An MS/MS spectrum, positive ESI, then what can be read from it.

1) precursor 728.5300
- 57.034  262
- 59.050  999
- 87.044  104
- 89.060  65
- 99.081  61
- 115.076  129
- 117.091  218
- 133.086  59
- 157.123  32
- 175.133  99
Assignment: Small ions: 89.060 C4H9O2+, 87.044 C4H7O2+, 59.050 C3H7O+, 57.034 C3H5O+. Candidate ion formulas, none certain: C40H74NO10+, score 0.15. RT = 7.0 min

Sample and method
Species: Homo sapiens
Acquired on: Q Exactive
Study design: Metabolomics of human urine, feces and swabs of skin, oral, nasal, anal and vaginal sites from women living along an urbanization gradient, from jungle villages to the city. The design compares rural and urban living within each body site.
Method: C18 positive ESI, Q Exactive
Run type: standard
Material: standard mix of compounds
Title: Amerindians UrbanizationGradient
Keywords: feces, urine, skin, urban
Repository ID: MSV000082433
